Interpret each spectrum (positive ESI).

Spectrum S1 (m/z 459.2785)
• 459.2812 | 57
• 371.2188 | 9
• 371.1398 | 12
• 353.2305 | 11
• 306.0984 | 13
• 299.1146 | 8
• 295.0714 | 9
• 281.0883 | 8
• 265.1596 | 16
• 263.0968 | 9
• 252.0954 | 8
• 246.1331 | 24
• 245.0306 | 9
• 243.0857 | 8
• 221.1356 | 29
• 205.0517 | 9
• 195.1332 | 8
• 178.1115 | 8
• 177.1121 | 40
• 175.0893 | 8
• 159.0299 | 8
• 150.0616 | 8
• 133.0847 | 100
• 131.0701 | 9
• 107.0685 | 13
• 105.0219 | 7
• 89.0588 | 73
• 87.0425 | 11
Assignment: Composition C20H43O11+; not identified further. Elutes at 2.5 min.

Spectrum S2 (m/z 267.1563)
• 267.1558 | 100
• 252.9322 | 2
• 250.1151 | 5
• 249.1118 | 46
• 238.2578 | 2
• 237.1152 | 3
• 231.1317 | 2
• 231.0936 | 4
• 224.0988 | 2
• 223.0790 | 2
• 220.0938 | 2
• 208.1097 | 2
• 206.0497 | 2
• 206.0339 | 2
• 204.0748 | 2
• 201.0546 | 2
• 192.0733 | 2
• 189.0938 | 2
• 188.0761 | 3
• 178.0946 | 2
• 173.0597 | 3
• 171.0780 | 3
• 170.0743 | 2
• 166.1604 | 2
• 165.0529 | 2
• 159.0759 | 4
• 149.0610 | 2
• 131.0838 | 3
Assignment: Composition C13H24NaO4+; not identified further. A better scan would help confirm this. Elutes at 2.5 min.

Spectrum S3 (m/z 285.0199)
• 285.0194 | 52 C10H10ClN4O2S+ (precursor)
• 283.1516 | 14
• 266.0733 | 2
• 256.9084 | 2
• 251.1625 | 2
• 243.0575 | 2
• 235.0802 | 3
• 217.0746 | 3
• 184.0736 | 5
• 169.0433 | 3
• 157.0131 | 13
• 156.0105 | 100 C6H6NO2S+
• 132.0098 | 3
• 130.0173 | 3
• 120.0557 | 3
• 116.9975 | 2
• 111.0795 | 2
• 110.0577 | 2
• 109.0464 | 6
• 108.0442 | 30 C6H6NO+
• 105.0322 | 3
• 92.0465 | 12
• 85.0641 | 2
• 84.0784 | 2
• 80.0480 | 4
Assignment: Likely Sulfachloropyridazine, Nc1ccc(S(=O)(=O)Nc2ccc(Cl)nn2)cc1 (C10H9ClN4O2S, [M+H]+). Likely class: Benzene and substituted derivatives. (p = 0.72). Elutes at 2.5 min.
Structure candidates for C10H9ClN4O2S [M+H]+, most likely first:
- Sulfachloropyridazine, Nc1ccc(S(=O)(=O)Nc2ccc(Cl)nn2)cc1 0.72
- Sulfaclozine, Nc1ccc(S(=O)(=O)Nc2cncc(Cl)n2)cc1 0.09
- not listed 0.19

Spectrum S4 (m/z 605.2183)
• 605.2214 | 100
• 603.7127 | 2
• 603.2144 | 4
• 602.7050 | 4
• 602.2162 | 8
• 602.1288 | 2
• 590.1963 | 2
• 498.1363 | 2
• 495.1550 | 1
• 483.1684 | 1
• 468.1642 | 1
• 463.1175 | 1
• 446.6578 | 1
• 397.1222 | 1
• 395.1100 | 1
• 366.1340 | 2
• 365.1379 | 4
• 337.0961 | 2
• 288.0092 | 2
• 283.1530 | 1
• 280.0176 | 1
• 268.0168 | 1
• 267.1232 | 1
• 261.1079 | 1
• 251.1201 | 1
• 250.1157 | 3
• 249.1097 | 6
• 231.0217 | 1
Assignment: Best ion formula, uncertain: C28H38NaO13+. A better scan would help confirm this. Elutes at 2.6 min.

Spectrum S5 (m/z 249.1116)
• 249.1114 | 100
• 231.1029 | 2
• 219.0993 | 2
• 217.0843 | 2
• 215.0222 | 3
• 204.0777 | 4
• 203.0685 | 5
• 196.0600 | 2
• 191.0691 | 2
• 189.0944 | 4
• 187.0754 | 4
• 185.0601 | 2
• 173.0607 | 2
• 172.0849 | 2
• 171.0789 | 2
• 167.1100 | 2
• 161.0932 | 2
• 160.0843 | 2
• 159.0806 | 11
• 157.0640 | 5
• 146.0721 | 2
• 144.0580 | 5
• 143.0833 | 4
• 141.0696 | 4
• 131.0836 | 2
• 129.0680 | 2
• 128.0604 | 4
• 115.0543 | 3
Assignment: Composition C14H17O4+; not identified further. Elutes at 2.6 min.

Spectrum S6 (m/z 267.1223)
• 267.1199 | 3 C14H19O5+ (precursor)
• 251.1123 | 3
• 250.1167 | 11
• 250.0670 | 2
• 249.1110 | 100 C14H17O4+ (loss of H2O)
• 248.9508 | 3
• 233.0820 | 2
• 231.0985 | 6
• 219.1014 | 3
• 216.0781 | 3
• 215.0197 | 3
• 205.0835 | 7
• 204.0783 | 5
• 203.0667 | 4
• 202.0582 | 3
• 194.0550 | 2
• 189.0901 | 6 C12H13O2+ (loss of C2H6O3)
• 187.0754 | 11 C12H11O2+ (loss of C2H8O3)
• 173.0612 | 3
• 170.0739 | 3
• 160.0913 | 2
• 159.0786 | 9
• 157.0608 | 3
• 144.0557 | 3
• 141.0696 | 7 C11H9+
• 129.0699 | 5 C10H9+
• 128.0599 | 3
• 125.0653 | 3
Assignment: C14H19O5+; most likely C14H18O5 as [M+H]+. No structure assigned. A better scan would help confirm this. (p = 0.91). Elutes at 2.6 min.

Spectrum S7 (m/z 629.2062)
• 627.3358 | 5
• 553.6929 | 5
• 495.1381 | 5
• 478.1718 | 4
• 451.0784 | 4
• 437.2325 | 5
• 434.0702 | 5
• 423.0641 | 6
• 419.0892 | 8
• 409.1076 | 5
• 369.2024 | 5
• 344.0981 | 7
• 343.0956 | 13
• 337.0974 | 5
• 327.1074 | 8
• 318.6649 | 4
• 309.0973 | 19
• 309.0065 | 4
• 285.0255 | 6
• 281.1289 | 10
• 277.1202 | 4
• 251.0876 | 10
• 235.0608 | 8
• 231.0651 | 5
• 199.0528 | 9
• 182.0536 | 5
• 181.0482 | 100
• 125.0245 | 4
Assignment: Composition C28H37O16+; not identified further. A better scan would help confirm this. Elutes at 2.6 min.

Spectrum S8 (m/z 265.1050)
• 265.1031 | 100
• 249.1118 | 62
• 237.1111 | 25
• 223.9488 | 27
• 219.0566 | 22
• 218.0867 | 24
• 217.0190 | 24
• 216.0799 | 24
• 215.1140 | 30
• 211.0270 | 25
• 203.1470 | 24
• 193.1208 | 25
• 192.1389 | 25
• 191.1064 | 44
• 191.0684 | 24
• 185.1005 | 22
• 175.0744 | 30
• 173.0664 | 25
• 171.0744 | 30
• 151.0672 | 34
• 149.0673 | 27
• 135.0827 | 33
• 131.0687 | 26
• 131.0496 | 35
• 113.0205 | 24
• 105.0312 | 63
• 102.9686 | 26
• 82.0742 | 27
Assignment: Best ion formula, uncertain: C12H18NaO5+. A better scan would help confirm this. Elutes at 2.6 min.

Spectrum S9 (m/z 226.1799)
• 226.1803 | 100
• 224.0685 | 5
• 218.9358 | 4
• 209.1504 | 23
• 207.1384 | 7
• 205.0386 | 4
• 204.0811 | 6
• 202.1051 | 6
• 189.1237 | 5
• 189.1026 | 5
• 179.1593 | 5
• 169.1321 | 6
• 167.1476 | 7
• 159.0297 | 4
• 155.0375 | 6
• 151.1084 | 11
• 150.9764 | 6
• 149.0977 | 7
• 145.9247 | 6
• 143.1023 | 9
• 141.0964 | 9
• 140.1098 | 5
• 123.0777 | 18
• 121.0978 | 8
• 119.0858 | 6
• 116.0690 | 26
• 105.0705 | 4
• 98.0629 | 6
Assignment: Best ion formula, uncertain: C13H24NO2+. Elutes at 2.6 min.

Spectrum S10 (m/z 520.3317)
• 520.3296 | 87 C22H50NO12+ (precursor)
• 518.3060 | 8
• 505.3040 | 5
• 504.3174 | 34
• 503.3715 | 4
• 503.3056 | 100 C22H47O12+ (loss of NH3)
• 503.2397 | 5
• 459.2824 | 4
• 415.2443 | 5
• 337.1049 | 4
• 309.9999 | 4
• 281.1328 | 6
• 266.0720 | 4
• 237.1129 | 5 C13H17O4+
• 228.0608 | 4
• 221.1311 | 7 C17H17+
• 221.1018 | 4
• 217.0881 | 6
• 192.1140 | 4
• 191.0945 | 4
• 178.1171 | 6
• 177.1113 | 32 C8H17O4+
• 173.0864 | 4
• 133.0859 | 51 C6H13O3+
• 131.0706 | 6 C6H11O3+
• 103.0374 | 5
• 90.0579 | 6
• 89.0597 | 69 C4H9O2+
Assignment: Likely undecaethylene glycol, OCCOCCOCCOCCOCCOCCOCCOCCOCCOCCOCCO (C22H46O12, [M+NH4]+). Likely class: Organooxygen compounds. (p = 0.82). Elutes at 2.6 min.
Structure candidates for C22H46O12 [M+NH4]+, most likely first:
- undecaethylene glycol, OCCOCCOCCOCCOCCOCCOCCOCCOCCOCCOCCO 0.82
- not listed 0.18

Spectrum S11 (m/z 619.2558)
• 619.2556 | 100 C26H44NaO15+ (precursor)
• 558.0311 | 3
• 543.2183 | 3
• 487.9793 | 3
• 480.8250 | 3
• 477.9988 | 4
• 474.2014 | 5
• 473.1886 | 5 C18H33O14+
• 440.1389 | 4
• 416.1456 | 3
• 385.0138 | 3
• 365.1339 | 8
• 349.1103 | 14 C12H22NaO10+
• 338.1160 | 3
• 338.0105 | 3
• 337.1061 | 10
• 323.1483 | 5 C17H23O6+
• 312.1541 | 4
• 311.1475 | 4
• 309.1315 | 3
• 307.1525 | 11
• 305.1351 | 3 C15H22NaO5+
• 289.1332 | 3
• 283.1212 | 3
• 277.0664 | 3 C12H14NaO6+
• 269.9255 | 3
• 243.0184 | 4
• 164.9568 | 3
Assignment: C26H44NaO15+; most likely C26H44O15 as [M+Na]+. No structure assigned. This ion alone may not settle the call. (p = 0.88). Elutes at 2.7 min.

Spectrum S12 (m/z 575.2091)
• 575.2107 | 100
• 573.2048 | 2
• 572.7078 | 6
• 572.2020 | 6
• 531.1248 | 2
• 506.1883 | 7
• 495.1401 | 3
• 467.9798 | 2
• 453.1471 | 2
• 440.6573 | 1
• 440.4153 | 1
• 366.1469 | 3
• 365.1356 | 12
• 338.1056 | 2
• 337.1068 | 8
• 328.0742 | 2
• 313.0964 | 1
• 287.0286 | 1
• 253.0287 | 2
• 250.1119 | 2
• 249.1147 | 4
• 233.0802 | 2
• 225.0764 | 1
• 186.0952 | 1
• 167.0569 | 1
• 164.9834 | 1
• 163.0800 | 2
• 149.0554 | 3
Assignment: Best ion formula, uncertain: C27H36NaO12+. A better scan would help confirm this. Elutes at 2.7 min.

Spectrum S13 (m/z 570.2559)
• 436.1320 | 5
• 414.0856 | 4
• 399.1835 | 5 C16H31O11+
• 382.3235 | 4
• 366.1319 | 4
• 365.1367 | 5
• 340.0893 | 5
• 339.1190 | 6
• 338.1107 | 4
• 337.0999 | 4
• 329.0490 | 3
• 293.0861 | 3
• 275.0786 | 4
• 269.1271 | 5
• 267.2341 | 5
• 267.1230 | 35 C14H19O5+
• 253.1430 | 4 C14H21O4+
• 251.1341 | 8
• 250.1133 | 15
• 249.1109 | 100 C14H17O4+
• 249.0754 | 6 C13H13O5+
• 247.0837 | 8
• 233.1194 | 6
• 219.1028 | 8
• 204.0761 | 13
• 187.0721 | 7
• 139.0730 | 4
• 137.0590 | 4
Assignment: Likely Lyoniside, COc1cc(C2c3c(cc(OC)c(O)c3OC)CC(CO)C2COC2OCC(O)C(O)C2O)cc(OC)c1O or a close isomer (C27H36O12, [M+NH4]+). Likely class: Lignan glycosides. (p = 0.75). Elutes at 2.7 min.
Structure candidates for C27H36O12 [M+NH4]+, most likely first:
- Lyoniside, COc1cc(C2c3c(cc(OC)c(O)c3OC)CC(CO)C2COC2OCC(O)C(O)C2O)cc(OC)c1O 0.13
- COc1cc(C2c3c(cc(OC)c(OC4OCC(O)C(O)C4O)c3OC)CC(CO)C2CO)cc(OC)c1O 0.07
- not listed 0.80

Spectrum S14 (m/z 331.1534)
• 331.1507 | 5 C19H23O5+ (precursor)
• 313.1442 | 12 C19H21O4+ (loss of H2O)
• 301.1324 | 6
• 299.1280 | 6 C18H19O4+ (loss of CH4O)
• 288.1299 | 5
• 287.1314 | 19
• 285.1087 | 13
• 255.1030 | 8
• 253.1217 | 6 C17H17O2+ (loss of C2H6O3)
• 253.0853 | 5 C16H13O3+ (loss of C3H10O2)
• 227.1039 | 9
• 225.0905 | 8 C15H13O2+
• 211.0702 | 5
• 210.0677 | 7
• 195.0766 | 5
• 193.1017 | 4 C15H13+
• 193.0638 | 4
• 189.0904 | 8 C12H13O2+
• 175.0712 | 6
• 167.0799 | 5
• 163.0745 | 5 C10H11O2+
• 157.0637 | 6 C11H9O+
• 151.0748 | 36 C9H11O2+
• 150.0615 | 10
• 149.0587 | 100 C9H9O2+
• 137.0578 | 21
• 135.0791 | 5
• 105.0334 | 13 C7H5O+
Assignment: C19H23O5+; most likely C19H22O5 as [M+H]+. No structure assigned. (p = 0.84). Elutes at 2.7 min.

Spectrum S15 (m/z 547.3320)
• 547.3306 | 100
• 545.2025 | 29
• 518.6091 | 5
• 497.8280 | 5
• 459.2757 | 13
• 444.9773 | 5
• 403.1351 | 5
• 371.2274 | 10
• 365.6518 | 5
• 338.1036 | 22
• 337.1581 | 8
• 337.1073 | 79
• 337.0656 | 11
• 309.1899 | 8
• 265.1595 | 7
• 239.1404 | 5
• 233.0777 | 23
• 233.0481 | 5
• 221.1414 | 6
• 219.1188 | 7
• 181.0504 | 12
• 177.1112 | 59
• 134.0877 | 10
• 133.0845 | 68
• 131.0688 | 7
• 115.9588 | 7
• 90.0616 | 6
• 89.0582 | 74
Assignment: Composition C24H51O13+; not identified further. A better scan would help confirm this. Elutes at 2.7 min.

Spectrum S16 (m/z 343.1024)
• 343.0983 | 6 C15H19O9+ (precursor)
• 341.1939 | 3
• 325.0880 | 11
• 285.2968 | 3
• 284.0886 | 2
• 263.0836 | 2
• 249.1080 | 3
• 241.0462 | 3
• 239.0994 | 3
• 237.0286 | 3
• 199.0625 | 11
• 189.0827 | 3
• 185.9814 | 2
• 183.1005 | 2
• 183.0552 | 6
• 182.0492 | 6
• 181.0490 | 100 C9H9O4+
• 177.0936 | 3
• 164.0794 | 9
• 163.0754 | 78 C10H11O2+
• 153.0558 | 3
• 145.0443 | 4
• 130.1221 | 4
• 111.1306 | 2
• 106.0378 | 6
• 105.0318 | 28
• 97.0311 | 4
• 85.0262 | 4
Assignment: Best ion formula, uncertain: C15H19O9+. A better scan would help confirm this. (p = 0.81). Elutes at 2.7 min.

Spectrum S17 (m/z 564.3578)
• 564.3582 | 100 C24H54NO13+ (precursor)
• 553.2440 | 8
• 548.3270 | 15 C23H50NO13+ (loss of CH4)
• 547.3285 | 90 C24H51O13+ (loss of NH3)
• 543.2991 | 8
• 503.3145 | 9
• 473.0850 | 8
• 468.1510 | 8
• 467.8504 | 9
• 465.1383 | 8
• 415.1100 | 8
• 385.1676 | 8
• 365.1399 | 18
• 356.0429 | 8
• 338.1056 | 11
• 337.1071 | 40
• 297.0246 | 9
• 251.1708 | 9
• 250.1110 | 9
• 249.1093 | 8
• 213.0939 | 8
• 204.0526 | 8
• 177.1087 | 15
• 153.0522 | 7
• 149.0578 | 9
• 137.0604 | 7 C8H9O2+
• 133.0852 | 52 C6H13O3+
• 89.0581 | 46
Assignment: Likely dodecaethylene glycol, OCCOCCOCCOCCOCCOCCOCCOCCOCCOCCOCCOCCO (C24H50O13, [M+NH4]+). A better scan would help confirm this. (p = 0.78). Elutes at 2.7 min.
Structure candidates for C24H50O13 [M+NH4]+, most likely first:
- dodecaethylene glycol, OCCOCCOCCOCCOCCOCCOCCOCCOCCOCCOCCOCCO 0.78
- not listed 0.22

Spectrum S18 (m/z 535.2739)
• 533.2136 | 4
• 519.1973 | 3
• 433.1366 | 4
• 417.2161 | 3
• 373.2167 | 12
• 337.1047 | 28
• 337.0417 | 5
• 299.1016 | 3
• 268.1564 | 4
• 248.0920 | 3
• 212.1720 | 13
• 211.1690 | 100 C13H23O2+
• 211.1233 | 5
• 197.0136 | 4
• 194.1610 | 6
• 193.1580 | 7 C13H21O+
• 181.0542 | 4
• 175.1443 | 12
• 156.1026 | 3
• 153.0558 | 4
• 152.1582 | 6
• 151.1484 | 4
• 145.0455 | 4
• 137.0966 | 3
• 136.1237 | 5
• 135.1163 | 18 C10H15+
• 123.0421 | 3
• 109.0949 | 5
Assignment: C25H43O12+; most likely C25H42O12 as [M+H]+. No structure assigned. Likely class: Fatty Acyls. (p = 0.84). Elutes at 2.8 min.
Structure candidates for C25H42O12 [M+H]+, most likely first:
- CC1=C(CCC(C)OC2OC(COC3OC(CO)C(O)C(O)C3O)C(O)C(O)C2O)C(C)(C)CCC1=O (in silico) 0.09
- CC1=CC(=O)CC(C)(C)C1CCC(C)OC1OC(CO)C(OC2OC(CO)C(O)C(O)C2O)C(O)C1O 0.06
- not listed 0.85

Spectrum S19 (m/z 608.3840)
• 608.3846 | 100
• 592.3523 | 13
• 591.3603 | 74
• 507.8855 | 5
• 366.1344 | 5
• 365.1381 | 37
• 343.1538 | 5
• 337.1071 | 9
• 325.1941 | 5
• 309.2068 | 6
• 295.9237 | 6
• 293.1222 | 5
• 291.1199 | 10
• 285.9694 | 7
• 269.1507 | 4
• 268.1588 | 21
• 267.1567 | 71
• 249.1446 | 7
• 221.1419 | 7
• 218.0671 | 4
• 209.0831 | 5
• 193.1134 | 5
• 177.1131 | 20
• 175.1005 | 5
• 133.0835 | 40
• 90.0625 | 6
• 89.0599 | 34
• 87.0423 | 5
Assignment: Composition C26H58NO14+; not identified further. A better scan would help confirm this. Elutes at 2.8 min.

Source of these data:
Source: Homo sapiens
Instrument: maXis
Study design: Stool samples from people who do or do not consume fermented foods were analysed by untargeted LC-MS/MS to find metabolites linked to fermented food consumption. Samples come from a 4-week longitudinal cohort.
Material: feces
Project: Danone fermentation study
Tags: fecal, fermentation, fermented foods
